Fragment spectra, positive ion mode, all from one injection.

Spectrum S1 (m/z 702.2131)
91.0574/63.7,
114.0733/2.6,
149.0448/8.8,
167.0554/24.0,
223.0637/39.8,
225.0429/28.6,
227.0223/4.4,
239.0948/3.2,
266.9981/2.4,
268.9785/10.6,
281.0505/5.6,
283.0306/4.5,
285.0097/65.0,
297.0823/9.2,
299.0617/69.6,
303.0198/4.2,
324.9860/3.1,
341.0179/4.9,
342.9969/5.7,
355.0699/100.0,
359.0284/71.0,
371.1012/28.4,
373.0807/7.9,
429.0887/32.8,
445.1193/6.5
Reads as siloxane background ion. Confidence 0.95. RT 12.0 min.

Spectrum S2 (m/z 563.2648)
406.2153/1.5,
420.2297/3.6,
421.2380/5.3,
452.2206/1.1,
475.2125/2.7 = C30H27N4O2+ loss of C4H8O2,
476.2165/6.2,
477.2651/1.8,
479.2444/3.6 = C30H31N4O2+ loss of C4H4O2,
488.2207/3.2,
489.2291/4.0 = C31H29N4O2+ loss of C3H6O2,
492.2107/3.1,
503.2439/56.5 = C32H31N4O2+ loss of C2H4O2,
504.2520/21.0,
507.2388/1.9,
531.2385/2.5 = C33H31N4O3+ loss of CH4O,
535.2702/51.9 = C33H35N4O3+ loss of CO,
563.2650/100.0 = C34H35N4O4+ (precursor)
Best ion formula, uncertain: C34H35N4O4+. Confidence 0.82. RT 12.0 min.
Structure candidates for C34H34N4O4 [M+H]+, most likely first: C=CC1=C(C)c2cc3[nH]c(cc4nc(cc5[nH]c(cc1n2)c(C)c5CCC(=O)O)C(CCOC=O)=C4C)c(C)c3C=C 0.20; none of these 0.80

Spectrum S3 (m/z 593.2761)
81.0700/0.6 = C6H9+,
91.0542/0.6,
95.0495/0.6 = C6H7O+,
109.1010/0.6,
133.1006/0.7 = C10H13+,
139.0753/0.5,
237.1496/0.5,
310.3103/1.0,
432.2281/0.8 = C26H30N3O3+ loss of C9H7NO2,
433.2388/3.0,
447.2555/3.1,
448.2610/0.8,
449.2390/0.7,
460.2218/0.9 = C27H30N3O4+ loss of C8H7NO,
461.2288/0.7,
473.2347/0.5,
475.2022/3.2 = C31H27N2O3+ loss of C4H10N2O2,
477.2263/0.9,
489.2287/2.0 = C31H29N4O2+ loss of C4H8O3,
491.2448/1.5 = C31H31N4O2+ loss of C4H6O3,
492.2500/0.8,
501.2300/2.3,
502.2377/0.8 = C34H32NO3+ loss of CH5N3O2,
503.2458/1.6,
505.2626/3.0 = C34H35NO3+•,
506.2654/1.3,
519.2385/0.8 = C32H31N4O3+ loss of C3H6O2,
524.7396/0.6,
533.2542/6.0 = C33H33N4O3+ loss of C2H4O2,
549.2736/1.0,
561.2456/7.6,
562.2570/15.2 = C34H34N4O4+•,
564.2724/0.9,
565.2812/12.5 = C34H37N4O4+ loss of CO,
593.2748/100.0 = C35H37N4O5+ (precursor)
Likely formula C35H36N4O5 ([M+H]+, ion C35H37N4O5+). Confidence 0.81. RT 12.1 min.

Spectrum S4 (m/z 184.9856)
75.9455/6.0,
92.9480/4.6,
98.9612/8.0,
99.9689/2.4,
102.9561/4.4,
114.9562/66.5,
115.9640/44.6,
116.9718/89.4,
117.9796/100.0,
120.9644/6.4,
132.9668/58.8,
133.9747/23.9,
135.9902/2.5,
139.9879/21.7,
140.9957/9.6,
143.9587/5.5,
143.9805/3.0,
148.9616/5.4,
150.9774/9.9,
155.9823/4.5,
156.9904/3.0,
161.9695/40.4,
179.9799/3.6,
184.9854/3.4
Reads as inorganic or metal-containing ion. Confidence 0.80. RT 12.1 min.

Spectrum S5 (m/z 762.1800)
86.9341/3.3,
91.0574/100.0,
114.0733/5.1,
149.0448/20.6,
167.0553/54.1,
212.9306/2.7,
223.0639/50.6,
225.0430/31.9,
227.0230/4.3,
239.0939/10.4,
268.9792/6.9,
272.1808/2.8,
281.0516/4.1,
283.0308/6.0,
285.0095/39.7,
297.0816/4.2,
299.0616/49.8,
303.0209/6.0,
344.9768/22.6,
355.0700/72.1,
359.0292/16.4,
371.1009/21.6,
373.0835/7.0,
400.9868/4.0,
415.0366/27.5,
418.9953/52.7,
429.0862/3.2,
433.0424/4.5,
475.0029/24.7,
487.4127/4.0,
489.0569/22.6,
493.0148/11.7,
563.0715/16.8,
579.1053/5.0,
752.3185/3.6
Reads as siloxane background ion. Confidence 0.95. RT 12.1 min.

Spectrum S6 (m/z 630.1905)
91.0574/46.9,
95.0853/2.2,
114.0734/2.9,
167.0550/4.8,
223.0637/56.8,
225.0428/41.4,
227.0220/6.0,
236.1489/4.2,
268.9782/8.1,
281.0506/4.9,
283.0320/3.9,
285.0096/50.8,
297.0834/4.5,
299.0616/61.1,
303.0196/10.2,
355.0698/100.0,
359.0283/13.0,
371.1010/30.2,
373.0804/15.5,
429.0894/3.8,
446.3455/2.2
Reads as siloxane background ion. Confidence 0.95. RT 12.1 min.

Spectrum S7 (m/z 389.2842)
81.0700/15.7 = C6H9+,
83.0855/6.9 = C6H11+,
85.1013/7.3 = C6H13+,
89.0596/2.9,
91.0541/3.9 = C7H7+,
93.0698/5.2 = C7H9+,
95.0853/8.7 = C7H11+,
97.1012/4.2 = C7H13+,
105.0699/13.2 = C8H9+,
107.0851/2.9 = C8H11+,
109.1009/5.9 = C8H13+,
119.0856/3.5 = C9H11+,
121.1009/5.3 = C9H13+,
123.1169/12.1 = C9H15+,
131.0853/4.3 = C10H11+,
145.1008/3.2 = C11H13+,
147.1161/3.5 = C11H15+,
155.0850/6.2 = C12H11+,
157.1015/2.9 = C12H13+,
169.1013/3.3 = C13H13+,
171.0801/9.7 = C12H11O+,
173.0952/2.7 = C12H13O+,
209.1314/2.5,
211.1479/4.4 = C16H19+ loss of C12H18O,
221.0953/11.3 = C16H13O+ loss of C12H24,
221.1314/4.4 = C17H17+ loss of C11H20O,
237.1263/3.7 = C17H17O+ loss of C11H20,
239.1431/17.5 = C17H19O+ loss of C11H18,
245.1324/4.0 = C19H17+ loss of C9H20O,
249.1271/4.1 = C18H17O+ loss of C10H20,
255.8034/2.4,
263.1427/10.0 = C19H19O+ loss of C9H18,
265.1581/6.6 = C19H21O+ loss of C9H16,
293.2253/6.3 = C22H29+ loss of C6H8O,
319.2045/6.0 = C23H27O+ loss of C5H10,
389.2836/100.0 = C28H37O+ (precursor)
Best ion formula, uncertain: C28H37O+. Class: Steroids and steroid derivatives. This scan alone may not settle the call. Confidence 0.79. RT 12.1 min.

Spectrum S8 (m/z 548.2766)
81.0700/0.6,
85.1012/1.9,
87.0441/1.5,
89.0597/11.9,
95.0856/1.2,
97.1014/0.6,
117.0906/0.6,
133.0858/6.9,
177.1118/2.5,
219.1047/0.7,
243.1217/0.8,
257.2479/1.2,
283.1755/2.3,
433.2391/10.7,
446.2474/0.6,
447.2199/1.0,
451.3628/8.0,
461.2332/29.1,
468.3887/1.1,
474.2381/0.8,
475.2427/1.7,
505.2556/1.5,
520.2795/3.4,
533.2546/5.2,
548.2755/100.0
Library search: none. No confident formula. Fragments with one fitting formula: 133.0858 C6H13O3+, 89.0597 C4H9O2+, 87.0441 C4H7O2+, 85.1012 C6H13+. Possible markers: 133.0858 (polyethylene glycol unit), 89.0597 (polyethylene glycol unit). RT 12.2 min.

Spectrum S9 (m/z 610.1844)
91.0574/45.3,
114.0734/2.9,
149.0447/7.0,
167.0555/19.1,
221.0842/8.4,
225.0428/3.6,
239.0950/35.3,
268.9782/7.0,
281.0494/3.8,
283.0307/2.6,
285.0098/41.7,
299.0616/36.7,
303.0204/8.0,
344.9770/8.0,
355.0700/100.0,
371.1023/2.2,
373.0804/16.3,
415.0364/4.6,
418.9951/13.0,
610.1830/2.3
Reads as siloxane background ion. Confidence 0.95. RT 12.2 min.

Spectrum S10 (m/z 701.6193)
81.0700/6.3 = C6H9+,
83.0857/4.4 = C6H11+,
89.0594/3.0,
91.0541/2.8,
93.0699/2.9,
95.0490/3.5,
95.0856/5.4 = C7H11+,
97.1005/2.5,
99.0802/3.3,
105.0698/34.0 = C8H9+,
107.0852/2.7,
109.1008/4.1 = C8H13+,
115.0753/2.2,
117.0699/23.0 = C9H9+,
117.0909/4.0 = C6H13O2+,
123.1164/2.2,
131.0855/26.0 = C10H11+,
133.0855/3.2,
143.0856/4.2 = C11H11+,
145.1012/9.3 = C11H13+,
155.0851/3.7,
157.1014/3.7,
159.1168/5.7 = C12H15+,
171.1163/2.5,
173.1339/3.4,
187.1475/3.3,
221.1549/2.4,
292.9262/2.7,
337.1459/2.2,
337.6866/2.2,
355.2997/14.3 = C25H39O+,
367.3002/6.8 = C26H39O+,
384.3261/100.0 = C26H42NO+,
401.3524/63.2 = C26H45N2O+,
665.5969/55.4 = C44H77N2O2+ loss of 2 H2O,
701.6242/2.5 = C44H81N2O4+ (precursor)
[M+H]+ of C44H80N2O4; a weak lead is CCCCCCC(O)CCCCCCCCCCC(=O)NCc1cccc(CNC(=O)CCCCCCCCCCC(O)CCCCCC)c1 or something close to it. Confidence 0.52. RT 12.2 min.
Structure candidates for C44H80N2O4 [M+H]+, most likely first: CCCCCCC(O)CCCCCCCCCCC(=O)NCc1cccc(CNC(=O)CCCCCCCCCCC(O)CCCCCC)c1 0.52; none of these 0.48

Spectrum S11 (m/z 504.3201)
81.0699/3.5,
83.0855/4.5 = C6H11+,
85.0646/2.2,
85.1012/20.3 = C6H13+,
87.0439/4.3 = C4H7O2+,
89.0597/100.0 = C4H9O2+,
95.0853/5.7 = C7H11+,
97.1014/4.3 = C7H13+,
107.0702/3.4,
109.1011/3.2,
111.1169/2.8,
119.0859/3.3,
121.1010/3.7,
133.0859/58.2 = C6H13O3+,
145.1005/2.3,
151.0965/4.7 = C6H15O4+,
177.1123/13.8 = C8H17O4+,
195.1221/5.6 = C8H19O5+,
239.1487/21.8 = C10H23O6+,
251.0462/2.0,
257.2469/7.2 = C16H33O2+,
301.2750/3.7,
375.2089/2.6,
392.2051/2.8,
407.3366/96.1 = C22H47O6+ loss of H3NO3S,
424.3607/2.7
[M+NH4]+ of C22H46O9S; probably C12-alkyl-5-ethoxy-sulfate, CCCCCCCCCCCCOCCOCCOCCOCCOCCOS(=O)(=O)O or a near isomer. Confidence 0.74. RT 12.2 min.
Structure candidates for C22H46O9S [M+NH4]+, most likely first: C12-alkyl-5-ethoxy-sulfate, CCCCCCCCCCCCOCCOCCOCCOCCOCCOS(=O)(=O)O 0.74; none of these 0.26

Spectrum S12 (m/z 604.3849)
87.0441/37.5 = C4H7O2+,
90.0549/2.8,
95.0855/2.5,
100.1122/2.9,
101.0709/2.6,
107.0856/2.1,
109.1012/2.8,
119.0855/2.1,
121.0647/15.2 = C8H9O+,
147.1161/2.1,
163.0755/15.5 = C10H11O2+,
165.1277/2.4,
177.1273/100.0 = C12H17O+,
207.1016/60.1 = C12H15O3+,
219.1381/9.7 = C14H19O2+,
236.1492/3.5,
263.1641/75.8 = C16H23O3+,
315.0970/2.0,
475.2304/2.9,
551.2758/2.1,
569.2823/3.5,
572.4160/8.9
[M+NH4]+ of C34H50O8; probably Cc1cc(CCC(=O)OCCOCCOCCOC(=O)CCc2cc(C)c(O)c(C(C)(C)C)c2)cc(C(C)(C)C)c1O or a near isomer. Confidence 0.88. RT 12.3 min.
Structure candidates for C34H50O8 [M+NH4]+, most likely first: Cc1cc(CCC(=O)OCCOCCOCCOC(=O)CCc2cc(C)c(O)c(C(C)(C)C)c2)cc(C(C)(C)C)c1O 0.47; CCCCc1cc(CCC(=O)OCCOCCOCCOC(=O)CCc2cc(C)c(O)c(CCCC)c2)cc(C)c1O 0.05; none of these 0.48

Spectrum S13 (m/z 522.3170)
281.0395/32.0,
337.1020/51.6 = C17H22O3PS+ loss of C12H27N,
393.1647/100.0 = C21H30O3PS+ loss of C8H19N,
449.2271/39.8 = C25H38O3PS+ loss of C4H11N,
505.2897/16.6 = C29H46O3PS+ loss of NH3
Best ion formula, uncertain: C29H49NO3PS+. Another ion of the same compound would help confirm this. Confidence 0.71. RT 12.3 min.

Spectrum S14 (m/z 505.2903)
281.0394/47.3 = C13H14O3PS+,
337.1020/56.6 = C17H22O3PS+ loss of C12H24,
393.1647/100.0 = C21H30O3PS+ loss of C8H16,
449.2271/21.6 = C25H38O3PS+ loss of C4H8
Best ion formula, uncertain: C29H46O3PS+. Confidence 0.73. RT 12.3 min.
Structure candidates for C29H45O3PS [M+H]+, most likely first: CSP(=O)(Oc1ccc(C(C)(C)C)cc1C(C)(C)C)Oc1ccc(C(C)(C)C)cc1C(C)(C)C (in silico) 0.16; none of these 0.84

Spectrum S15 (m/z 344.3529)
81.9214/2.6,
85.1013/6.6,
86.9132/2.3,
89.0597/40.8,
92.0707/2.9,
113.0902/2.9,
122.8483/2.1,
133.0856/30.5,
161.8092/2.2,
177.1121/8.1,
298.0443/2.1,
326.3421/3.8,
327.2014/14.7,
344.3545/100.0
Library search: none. No confident formula. Fragments with one fitting formula: 133.0856 C6H13O3+, 92.0707 C3H10NO2+, 89.0597 C4H9O2+, 85.1013 C6H13+. Possible markers: 133.0856 (polyethylene glycol unit), 89.0597 (polyethylene glycol unit). RT 12.3 min.

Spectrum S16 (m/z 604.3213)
81.0700/2.1,
87.0441/39.4 = C4H7O2+,
93.0700/2.0,
107.0854/3.4,
109.1012/3.4,
119.0850/2.2,
121.0647/14.5 = C8H9O+,
125.0959/2.2,
127.1115/2.8,
133.1009/2.2,
151.1117/3.2,
155.1063/2.8,
161.0960/2.5,
163.0753/12.6 = C10H11O2+,
163.1118/2.5,
165.1273/3.9,
175.1477/3.4,
177.1273/100.0 = C12H17O+,
183.1382/3.2,
193.1586/3.4,
207.1015/59.5 = C12H15O3+,
219.1383/6.6 = C14H19O2+,
236.1491/2.7,
249.1843/2.5,
263.1641/71.3 = C16H23O3+,
315.0951/3.5,
399.1537/5.2 = C20H32BrO3+,
475.2333/3.8,
533.2614/3.6,
551.2729/5.4 = C30H48BrO4+ loss of 2 H2O + NH3,
569.2828/10.2 = C30H50BrO5+ loss of H2O + NH3,
572.4155/9.4
Best ion formula, uncertain: C30H55BrNO6+. Confidence 0.65. RT 12.3 min.

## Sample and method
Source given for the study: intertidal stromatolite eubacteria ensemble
Acquired on: Q Exactive
Study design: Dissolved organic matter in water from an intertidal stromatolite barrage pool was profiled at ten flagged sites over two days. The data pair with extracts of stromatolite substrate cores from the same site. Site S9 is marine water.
Extract: methanol (100%)
Method: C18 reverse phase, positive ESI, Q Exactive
Material: pool water (dissolved organic matter)
Setting: marine water
Site: S9
Study: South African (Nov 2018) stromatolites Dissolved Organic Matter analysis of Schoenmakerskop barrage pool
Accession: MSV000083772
